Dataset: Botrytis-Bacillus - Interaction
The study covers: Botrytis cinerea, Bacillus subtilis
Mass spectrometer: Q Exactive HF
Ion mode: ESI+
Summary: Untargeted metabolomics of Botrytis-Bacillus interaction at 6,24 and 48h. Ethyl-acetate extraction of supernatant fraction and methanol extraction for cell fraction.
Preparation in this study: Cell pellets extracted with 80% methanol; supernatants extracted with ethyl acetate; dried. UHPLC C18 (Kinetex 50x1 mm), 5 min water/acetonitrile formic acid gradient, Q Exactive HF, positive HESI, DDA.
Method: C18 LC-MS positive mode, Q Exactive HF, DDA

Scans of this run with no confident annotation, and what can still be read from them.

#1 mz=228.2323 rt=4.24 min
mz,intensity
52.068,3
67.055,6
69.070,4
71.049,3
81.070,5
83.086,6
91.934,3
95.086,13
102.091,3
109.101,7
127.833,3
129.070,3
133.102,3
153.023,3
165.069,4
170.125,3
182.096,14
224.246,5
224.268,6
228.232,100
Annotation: Ion formula probably C14H30NO+.

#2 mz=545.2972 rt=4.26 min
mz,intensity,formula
70.066,100,C4H8N+
72.081,32,C4H10N+
263.139,44,C14H19N2O3+
Annotation: Ion formula probably C28H41N4O7+.

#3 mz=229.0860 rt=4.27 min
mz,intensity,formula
51.978,5,
55.019,26,C3H3O+
70.066,6,
129.070,27,C10H9+
141.070,6,C11H9+ (loss of C3H4O3)
153.069,7,C12H9+ (loss of C2H4O3)
155.086,35,C12H11+ (loss of C2H2O3)
157.065,8,C11H9O+ (loss of C3H4O2)
165.070,11,C13H9+ (loss of CH2O2 + H2O)
166.073,13,
181.085,6,
182.096,7,
183.080,16,C13H11O+ (loss of CH2O2)
183.100,100,
185.060,49,C12H9O2+ (loss of C2H4O)
212.066,7,
224.246,6,
224.268,10,
Annotation: Likely formula C14H12O3 ([M+H]+, ion C14H13O3+).
Candidates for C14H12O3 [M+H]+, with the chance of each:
- 0.24 2-naphthalen-1-yl-4-oxobutanoic acid, O=CCC(C(=O)O)c1cccc2ccccc12
- 0.17 2-naphthalen-2-yl-4-oxobutanoic acid, O=CCC(C(=O)O)c1ccc2ccccc2c1
- 0.04 4-naphthalen-1-yl-4-oxobutanoic acid, O=C(O)CCC(=O)c1cccc2ccccc12
- 0.55 other
